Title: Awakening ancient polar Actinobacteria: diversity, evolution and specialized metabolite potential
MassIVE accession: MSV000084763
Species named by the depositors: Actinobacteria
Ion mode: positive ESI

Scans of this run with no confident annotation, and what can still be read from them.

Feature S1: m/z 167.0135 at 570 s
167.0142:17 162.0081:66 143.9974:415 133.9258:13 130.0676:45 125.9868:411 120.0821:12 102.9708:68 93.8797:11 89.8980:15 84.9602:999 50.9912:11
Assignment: Reads as inorganic or metal-containing ion.

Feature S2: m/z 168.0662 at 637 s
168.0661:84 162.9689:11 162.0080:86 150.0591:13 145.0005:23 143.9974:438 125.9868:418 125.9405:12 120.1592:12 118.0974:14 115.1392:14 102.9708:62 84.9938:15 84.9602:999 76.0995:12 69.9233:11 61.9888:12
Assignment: Tentative composition C8H10NO3+. The call may need more than this one scan. Some main peaks are unassigned, so the spectrum may be mixed.

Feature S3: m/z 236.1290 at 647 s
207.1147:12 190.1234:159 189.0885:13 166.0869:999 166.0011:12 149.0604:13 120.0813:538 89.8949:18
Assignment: Mass differences fit CH2O2 to 190.1234. [M+H]+ of C13H17NO3; best candidate, uncertain: Phe-C4:0, CCCC(=O)NC(Cc1ccccc1)C(=O)O. Class: Carboxylic acids and derivatives.
Candidates for C13H17NO3 [M+H]+, with the chance of each: 53% Phe-C4:0, CCCC(=O)NC(Cc1ccccc1)C(=O)O; 18% 2-(2-methylpropanoylamino)-3-phenylpropanoic acid, CC(C)C(=O)NC(Cc1ccccc1)C(=O)O; 29% not listed

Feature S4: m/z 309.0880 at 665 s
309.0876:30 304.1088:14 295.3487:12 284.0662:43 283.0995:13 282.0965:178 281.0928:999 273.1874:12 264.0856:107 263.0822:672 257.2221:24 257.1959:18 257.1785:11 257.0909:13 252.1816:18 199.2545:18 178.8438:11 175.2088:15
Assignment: Mass differences fit CO to 281.0928, CH2O2 to 263.0822. Ranked ion formulas (unconfirmed): C17H13N2O4+, score 0.80. If right, neutral C17H12N2O4, [M+H]+.

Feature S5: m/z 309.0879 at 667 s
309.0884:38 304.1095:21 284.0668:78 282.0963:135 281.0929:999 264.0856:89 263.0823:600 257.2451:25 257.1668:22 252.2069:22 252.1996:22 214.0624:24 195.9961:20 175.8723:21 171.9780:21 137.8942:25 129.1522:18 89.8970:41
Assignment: Mass differences fit CO to 281.0929, CH2O2 to 263.0823. Ranked ion formulas (unconfirmed): C17H13N2O4+, score 0.71. If right, neutral C17H12N2O4, [M+H]+.

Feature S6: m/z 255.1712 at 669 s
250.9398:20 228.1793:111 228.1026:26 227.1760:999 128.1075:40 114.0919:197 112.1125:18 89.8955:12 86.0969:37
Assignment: Mass differences fit CO to 227.1760. Likely formula C13H22N2O3 ([M+H]+, ion C13H23N2O3+). Class: Carboxylic acids and derivatives.

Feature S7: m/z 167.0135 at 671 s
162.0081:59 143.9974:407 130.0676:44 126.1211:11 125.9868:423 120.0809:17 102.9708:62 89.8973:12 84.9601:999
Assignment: Reads as inorganic or metal-containing ion.

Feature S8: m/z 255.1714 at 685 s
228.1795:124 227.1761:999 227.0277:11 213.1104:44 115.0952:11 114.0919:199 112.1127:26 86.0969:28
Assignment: Mass differences fit CO to 227.1761. Likely formula C13H22N2O3 ([M+H]+, ion C13H23N2O3+). Class: Carboxylic acids and derivatives.

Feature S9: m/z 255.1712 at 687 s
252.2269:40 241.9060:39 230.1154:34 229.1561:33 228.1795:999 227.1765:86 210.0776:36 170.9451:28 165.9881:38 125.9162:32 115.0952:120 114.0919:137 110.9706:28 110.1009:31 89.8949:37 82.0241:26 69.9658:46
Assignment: Tentative composition C13H23N2O3+. This scan alone may not settle the call. Some main peaks are unassigned, so the spectrum may be mixed.

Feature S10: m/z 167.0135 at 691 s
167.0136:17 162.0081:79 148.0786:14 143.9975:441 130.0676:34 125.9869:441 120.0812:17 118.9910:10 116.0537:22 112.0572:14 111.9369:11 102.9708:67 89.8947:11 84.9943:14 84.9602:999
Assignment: Reads as inorganic or metal-containing ion.

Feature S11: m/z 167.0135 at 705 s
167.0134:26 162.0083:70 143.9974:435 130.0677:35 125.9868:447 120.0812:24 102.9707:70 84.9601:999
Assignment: Reads as inorganic or metal-containing ion.

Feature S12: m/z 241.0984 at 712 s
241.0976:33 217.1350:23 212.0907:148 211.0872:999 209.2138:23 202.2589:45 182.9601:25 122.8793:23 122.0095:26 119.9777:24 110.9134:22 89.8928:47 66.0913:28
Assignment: Mass differences fit CH2O to 211.0872. Tentative composition C14H13N2O2+. This scan alone may not settle the call.

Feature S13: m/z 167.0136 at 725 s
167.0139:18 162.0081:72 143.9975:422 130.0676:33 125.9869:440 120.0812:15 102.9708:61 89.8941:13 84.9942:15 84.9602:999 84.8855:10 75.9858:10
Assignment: Reads as inorganic or metal-containing ion.

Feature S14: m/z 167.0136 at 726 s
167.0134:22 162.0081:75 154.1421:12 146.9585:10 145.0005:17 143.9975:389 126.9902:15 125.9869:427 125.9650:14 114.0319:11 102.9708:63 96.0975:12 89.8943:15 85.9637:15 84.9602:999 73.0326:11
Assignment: Reads as inorganic or metal-containing ion.

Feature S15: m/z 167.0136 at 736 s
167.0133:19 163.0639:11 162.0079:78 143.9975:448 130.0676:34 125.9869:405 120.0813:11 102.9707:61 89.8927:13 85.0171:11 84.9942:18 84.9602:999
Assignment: Reads as inorganic or metal-containing ion.

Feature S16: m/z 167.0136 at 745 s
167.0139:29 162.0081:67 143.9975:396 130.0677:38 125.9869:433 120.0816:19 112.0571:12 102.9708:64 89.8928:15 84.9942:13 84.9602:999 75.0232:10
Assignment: Reads as inorganic or metal-containing ion.

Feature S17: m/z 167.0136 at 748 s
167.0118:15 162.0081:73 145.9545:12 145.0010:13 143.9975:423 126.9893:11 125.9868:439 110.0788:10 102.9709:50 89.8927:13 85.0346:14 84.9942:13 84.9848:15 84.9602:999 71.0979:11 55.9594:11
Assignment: Reads as inorganic or metal-containing ion.

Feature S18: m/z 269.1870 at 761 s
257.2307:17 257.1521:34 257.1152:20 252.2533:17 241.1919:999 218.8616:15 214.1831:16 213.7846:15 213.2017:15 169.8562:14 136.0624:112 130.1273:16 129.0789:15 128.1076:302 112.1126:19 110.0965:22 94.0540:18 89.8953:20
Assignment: Mass differences fit CO to 241.1919. Low-mass fragments fit 128.1076 C7H14NO+. Ranked ion formulas (unconfirmed): C14H25N2O3+, score 0.49.

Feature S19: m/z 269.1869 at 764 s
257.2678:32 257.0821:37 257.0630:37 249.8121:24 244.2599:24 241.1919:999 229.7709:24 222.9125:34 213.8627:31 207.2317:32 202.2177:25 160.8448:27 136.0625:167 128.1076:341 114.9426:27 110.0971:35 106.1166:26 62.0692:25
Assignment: Mass differences fit CO to 241.1919. Low-mass fragments fit 128.1076 C7H14NO+. Ranked ion formulas (unconfirmed): C14H25N2O3+, score 0.32.

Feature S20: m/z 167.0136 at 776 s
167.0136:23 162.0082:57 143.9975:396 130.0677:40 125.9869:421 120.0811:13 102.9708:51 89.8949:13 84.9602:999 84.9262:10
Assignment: Reads as inorganic or metal-containing ion.

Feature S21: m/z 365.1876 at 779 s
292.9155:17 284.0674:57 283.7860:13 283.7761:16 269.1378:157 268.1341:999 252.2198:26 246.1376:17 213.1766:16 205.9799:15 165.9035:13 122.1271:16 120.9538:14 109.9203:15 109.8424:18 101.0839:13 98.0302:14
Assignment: Tentative composition C22H25N2O3+.

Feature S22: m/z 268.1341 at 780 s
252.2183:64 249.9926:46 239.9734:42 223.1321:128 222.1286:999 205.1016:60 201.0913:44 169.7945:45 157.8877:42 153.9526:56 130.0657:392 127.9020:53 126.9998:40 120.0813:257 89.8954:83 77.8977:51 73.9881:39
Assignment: Mass differences fit CH2O2 to 222.1286. Low-mass fragments fit 130.0657 C9H8N+, 120.0813 C8H10N+. Often a marker: 130.0657 (indole methylene), 120.0813 (phenylalanine immonium); isomers are possible. Ranked ion formulas (unconfirmed): C17H18NO2+, score 0.92. If right, neutral C17H17NO2, [M+H]+.

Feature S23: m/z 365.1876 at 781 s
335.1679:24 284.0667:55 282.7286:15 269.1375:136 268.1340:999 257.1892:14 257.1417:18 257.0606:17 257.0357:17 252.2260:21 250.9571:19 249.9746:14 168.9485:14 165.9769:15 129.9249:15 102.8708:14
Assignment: Ranked ion formulas (unconfirmed): C22H25N2O3+, score 0.33.

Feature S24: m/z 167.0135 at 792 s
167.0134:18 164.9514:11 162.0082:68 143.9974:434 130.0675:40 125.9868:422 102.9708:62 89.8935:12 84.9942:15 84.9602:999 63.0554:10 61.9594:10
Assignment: Reads as inorganic or metal-containing ion.

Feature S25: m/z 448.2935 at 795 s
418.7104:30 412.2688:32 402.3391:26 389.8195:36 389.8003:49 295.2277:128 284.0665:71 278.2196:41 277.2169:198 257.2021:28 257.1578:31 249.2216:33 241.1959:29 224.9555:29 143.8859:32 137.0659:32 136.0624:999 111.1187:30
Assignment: Likely formula C23H37N5O4 ([M+H]+, ion C23H38N5O4+).
